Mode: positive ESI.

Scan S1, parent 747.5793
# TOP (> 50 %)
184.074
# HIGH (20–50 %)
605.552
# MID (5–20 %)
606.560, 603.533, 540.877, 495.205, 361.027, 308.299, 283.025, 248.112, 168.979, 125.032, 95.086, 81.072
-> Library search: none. Formula: undetermined. Losses from the precursor: C2H8NO4P to 606.560. Small ions: 95.086 C7H11+. Retention time: 457 s.

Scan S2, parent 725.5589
# TOP (> 50 %)
666.483 [C36H70NNaO6P+], 542.492
# HIGH (20–50 %)
725.556 [precursor], 543.493
# MID (5–20 %)
722.467, 721.646, 669.490 [C35H71N2NaO6P+], 668.490, 667.490, 605.581, 590.497, 493.404 [C27H58O5P+], 146.984 [C4H4O4P+], 140.082
-> Ion formula probably C39H79N2NaO6P+. Estimated probability 0.55. Retention time: 620 s.

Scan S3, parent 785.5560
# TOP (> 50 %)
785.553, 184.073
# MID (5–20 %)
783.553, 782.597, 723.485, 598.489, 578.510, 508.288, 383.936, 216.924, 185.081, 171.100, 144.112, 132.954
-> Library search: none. Formula: undetermined. Retention time: 683 s.

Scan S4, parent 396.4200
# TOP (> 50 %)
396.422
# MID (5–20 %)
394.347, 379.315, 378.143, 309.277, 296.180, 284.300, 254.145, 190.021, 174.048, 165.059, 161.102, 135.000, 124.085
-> Ion formula probably C26H54NO+. This spectrum alone may not be enough to confirm it. Retention time: 688 s.

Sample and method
Species named by the depositors: Homo sapiens
Instrument: maXis
Preparation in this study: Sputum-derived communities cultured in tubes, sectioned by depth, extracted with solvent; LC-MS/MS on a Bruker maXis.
Treatment: tobramycin
Material: sputum culture section
Title: 3D WinCF Tubes
